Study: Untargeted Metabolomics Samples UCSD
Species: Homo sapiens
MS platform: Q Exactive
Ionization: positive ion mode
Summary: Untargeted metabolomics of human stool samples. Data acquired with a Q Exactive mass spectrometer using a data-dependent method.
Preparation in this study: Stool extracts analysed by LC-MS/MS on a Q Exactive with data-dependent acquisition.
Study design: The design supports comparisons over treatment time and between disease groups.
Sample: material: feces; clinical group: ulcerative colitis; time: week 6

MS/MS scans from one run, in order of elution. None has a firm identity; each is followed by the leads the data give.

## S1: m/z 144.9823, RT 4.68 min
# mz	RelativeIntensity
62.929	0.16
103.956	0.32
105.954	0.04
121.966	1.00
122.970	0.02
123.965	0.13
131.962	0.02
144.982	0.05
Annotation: Likely inorganic or metal-containing ion. Estimated probability 0.80.

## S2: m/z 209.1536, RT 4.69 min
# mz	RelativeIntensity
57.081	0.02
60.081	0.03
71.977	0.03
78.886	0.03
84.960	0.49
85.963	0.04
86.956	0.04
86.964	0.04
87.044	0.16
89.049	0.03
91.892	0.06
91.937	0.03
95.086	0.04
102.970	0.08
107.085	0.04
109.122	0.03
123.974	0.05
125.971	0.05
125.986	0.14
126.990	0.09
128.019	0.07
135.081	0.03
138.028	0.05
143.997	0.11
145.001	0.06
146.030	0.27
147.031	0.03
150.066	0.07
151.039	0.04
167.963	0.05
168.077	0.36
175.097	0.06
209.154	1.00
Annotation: Ion formula probably C13H21O2+. This spectrum alone may not be enough to confirm it. Much of the strong signal is not assigned to this ion.

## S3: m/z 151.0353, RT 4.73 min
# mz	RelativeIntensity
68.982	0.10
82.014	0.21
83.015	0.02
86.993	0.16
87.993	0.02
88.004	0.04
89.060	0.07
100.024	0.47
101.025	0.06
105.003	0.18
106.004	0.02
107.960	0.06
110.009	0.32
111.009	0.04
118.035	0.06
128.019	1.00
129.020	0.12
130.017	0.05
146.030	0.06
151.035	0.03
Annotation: Reads as magnesium adduct ion (MgC5H7N2O2+). Estimated probability 0.79.

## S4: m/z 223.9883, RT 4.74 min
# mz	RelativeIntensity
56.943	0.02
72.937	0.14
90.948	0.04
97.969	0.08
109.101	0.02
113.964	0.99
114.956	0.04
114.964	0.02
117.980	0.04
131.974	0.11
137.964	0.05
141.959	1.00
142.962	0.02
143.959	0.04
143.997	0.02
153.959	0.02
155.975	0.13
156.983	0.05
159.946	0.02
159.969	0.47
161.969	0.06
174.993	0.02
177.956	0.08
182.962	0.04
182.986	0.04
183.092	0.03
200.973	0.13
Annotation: Likely inorganic or metal-containing ion. Estimated probability 0.80.

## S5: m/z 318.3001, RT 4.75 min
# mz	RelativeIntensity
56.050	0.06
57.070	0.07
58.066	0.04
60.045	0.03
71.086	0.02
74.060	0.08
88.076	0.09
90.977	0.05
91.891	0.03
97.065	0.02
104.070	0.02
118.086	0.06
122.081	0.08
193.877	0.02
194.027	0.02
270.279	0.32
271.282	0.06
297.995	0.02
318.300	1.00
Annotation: Tentatively N,N-bis(2-hydroxyethyl)tetradecan-1-amine oxide, CCCCCCCCCCCCCC[N+]([O-])(CCO)CCO or a related isomer (C18H39NO3, [M+H]+). Estimated probability 0.69.
Candidates for C18H39NO3 [M+H]+, with the chance of each: 0.69 N,N-bis(2-hydroxyethyl)tetradecan-1-amine oxide, CCCCCCCCCCCCCC[N+]([O-])(CCO)CCO | 0.31 something else
Peak assignments: 318.300 precursor | 270.279 C17H36NO+ (CH4O2 lost) | 122.081 C4H12NO3+ | 118.086 C5H12NO2+ | 104.070 C4H10NO2+ | 97.065 C6H9O+ | 88.076 C4H10NO+ | 74.060 C3H8NO+ | 71.086 C5H11+ | 60.045 C2H6NO+ | 58.066 C3H8N+ | 57.070 C4H9+ | 56.050 C3H6N+

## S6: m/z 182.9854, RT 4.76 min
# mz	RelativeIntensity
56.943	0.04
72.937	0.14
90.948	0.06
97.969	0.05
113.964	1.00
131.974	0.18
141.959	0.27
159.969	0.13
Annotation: Likely inorganic or metal-containing ion. Estimated probability 0.80.

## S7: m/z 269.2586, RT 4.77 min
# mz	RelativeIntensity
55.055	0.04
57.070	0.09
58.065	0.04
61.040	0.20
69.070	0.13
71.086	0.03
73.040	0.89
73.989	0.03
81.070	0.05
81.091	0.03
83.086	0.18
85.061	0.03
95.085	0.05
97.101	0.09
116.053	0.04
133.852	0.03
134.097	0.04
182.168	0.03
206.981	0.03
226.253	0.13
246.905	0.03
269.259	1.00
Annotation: Ion C16H33N2O+, likely [M+H]+ of C16H32N2O; structure open. Estimated probability 0.80.
Peak assignments: 269.259 precursor | 226.253 C15H32N+ (HNCO lost) | 134.097 C9H12N+ | 97.101 C7H13+ | 95.085 C7H11+ | 83.086 C6H11+ | 81.070 C6H9+ | 73.040 C2H5N2O+ | 69.070 C5H9+ | 58.065 C3H8N+ | 57.070 C4H9+ | 55.055 C4H7+

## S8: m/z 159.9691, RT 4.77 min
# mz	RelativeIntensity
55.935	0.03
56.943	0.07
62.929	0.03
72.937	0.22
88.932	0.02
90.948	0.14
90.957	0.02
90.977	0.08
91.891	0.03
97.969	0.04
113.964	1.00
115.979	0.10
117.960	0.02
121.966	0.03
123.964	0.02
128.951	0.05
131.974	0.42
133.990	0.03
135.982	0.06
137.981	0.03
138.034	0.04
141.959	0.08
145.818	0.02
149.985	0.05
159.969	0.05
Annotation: Likely inorganic or metal-containing ion. Estimated probability 0.80.

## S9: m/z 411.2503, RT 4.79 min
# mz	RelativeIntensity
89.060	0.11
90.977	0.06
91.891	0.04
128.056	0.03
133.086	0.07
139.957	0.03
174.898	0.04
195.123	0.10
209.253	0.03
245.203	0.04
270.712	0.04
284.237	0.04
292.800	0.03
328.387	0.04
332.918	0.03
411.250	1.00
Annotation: Ion formula probably C24H36NaO4+. This scan alone may not settle the call.

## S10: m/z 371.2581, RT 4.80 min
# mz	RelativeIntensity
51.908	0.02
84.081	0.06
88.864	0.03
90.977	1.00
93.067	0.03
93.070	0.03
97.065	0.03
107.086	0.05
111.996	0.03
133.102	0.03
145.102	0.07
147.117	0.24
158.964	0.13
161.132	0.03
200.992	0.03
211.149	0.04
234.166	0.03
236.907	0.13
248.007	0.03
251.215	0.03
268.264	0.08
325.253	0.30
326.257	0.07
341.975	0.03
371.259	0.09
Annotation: Ion formula probably C24H35O3+. Much of the strong signal is not assigned to this ion.

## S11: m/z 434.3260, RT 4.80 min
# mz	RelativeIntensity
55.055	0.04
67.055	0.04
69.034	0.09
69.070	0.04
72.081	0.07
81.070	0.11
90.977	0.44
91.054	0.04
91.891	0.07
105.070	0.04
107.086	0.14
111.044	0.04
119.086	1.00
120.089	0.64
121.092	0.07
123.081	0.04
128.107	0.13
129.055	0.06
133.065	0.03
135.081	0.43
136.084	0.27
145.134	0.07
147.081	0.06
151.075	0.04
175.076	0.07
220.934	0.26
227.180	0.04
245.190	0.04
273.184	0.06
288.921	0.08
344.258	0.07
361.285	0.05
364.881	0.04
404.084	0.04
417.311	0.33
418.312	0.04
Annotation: Ion formula probably C26H44NO4+. This scan alone may not settle the call. Much of the strong signal is not assigned to this ion.

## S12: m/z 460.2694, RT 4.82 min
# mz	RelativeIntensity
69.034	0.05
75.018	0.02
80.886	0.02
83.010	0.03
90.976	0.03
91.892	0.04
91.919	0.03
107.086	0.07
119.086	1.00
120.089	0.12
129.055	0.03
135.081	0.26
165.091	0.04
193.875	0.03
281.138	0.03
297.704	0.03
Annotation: Tentative formulas, best first: C26H38NO6+, score 0.58. If C26H38NO6+: peaks explained: 135.081 C9H11O+, 119.086 C9H11+, 107.086 C8H11+, 69.034 C4H5O+. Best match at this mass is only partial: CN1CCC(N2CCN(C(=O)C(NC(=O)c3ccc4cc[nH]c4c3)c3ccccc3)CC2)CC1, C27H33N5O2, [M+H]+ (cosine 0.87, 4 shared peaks).

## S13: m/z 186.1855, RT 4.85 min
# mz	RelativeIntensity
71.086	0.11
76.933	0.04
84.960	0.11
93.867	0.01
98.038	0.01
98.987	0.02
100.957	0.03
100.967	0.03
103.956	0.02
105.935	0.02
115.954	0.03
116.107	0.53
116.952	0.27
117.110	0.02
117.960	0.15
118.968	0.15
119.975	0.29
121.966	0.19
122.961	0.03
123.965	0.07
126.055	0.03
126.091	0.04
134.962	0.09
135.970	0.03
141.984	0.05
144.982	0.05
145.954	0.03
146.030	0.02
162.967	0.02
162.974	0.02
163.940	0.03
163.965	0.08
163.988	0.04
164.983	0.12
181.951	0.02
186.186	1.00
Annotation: Ion C11H24NO+, likely [M+H]+ of C11H23NO; structure open.

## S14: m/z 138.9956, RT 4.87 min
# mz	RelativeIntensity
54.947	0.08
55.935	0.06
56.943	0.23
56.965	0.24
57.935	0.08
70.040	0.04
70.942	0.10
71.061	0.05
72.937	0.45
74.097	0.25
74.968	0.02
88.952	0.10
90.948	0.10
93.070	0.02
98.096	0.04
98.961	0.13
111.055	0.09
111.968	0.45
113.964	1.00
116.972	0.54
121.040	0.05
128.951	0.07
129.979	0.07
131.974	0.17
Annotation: Likely inorganic or metal-containing ion. Estimated probability 0.80.

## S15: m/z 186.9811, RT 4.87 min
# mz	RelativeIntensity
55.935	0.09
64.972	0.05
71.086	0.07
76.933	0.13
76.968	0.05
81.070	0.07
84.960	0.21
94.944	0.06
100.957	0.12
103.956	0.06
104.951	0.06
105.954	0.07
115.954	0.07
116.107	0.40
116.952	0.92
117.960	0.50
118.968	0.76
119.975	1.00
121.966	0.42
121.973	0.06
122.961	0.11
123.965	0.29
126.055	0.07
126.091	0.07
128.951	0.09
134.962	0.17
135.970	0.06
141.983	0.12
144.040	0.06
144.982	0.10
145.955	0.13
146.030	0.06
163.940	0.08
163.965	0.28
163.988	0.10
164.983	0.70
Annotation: Likely inorganic or metal-containing ion. Estimated probability 0.80.

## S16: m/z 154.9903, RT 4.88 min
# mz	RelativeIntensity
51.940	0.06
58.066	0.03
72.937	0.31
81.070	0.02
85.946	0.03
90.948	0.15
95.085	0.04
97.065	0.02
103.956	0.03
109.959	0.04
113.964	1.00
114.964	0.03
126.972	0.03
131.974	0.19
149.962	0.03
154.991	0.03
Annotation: Likely inorganic or metal-containing ion. Estimated probability 0.80.
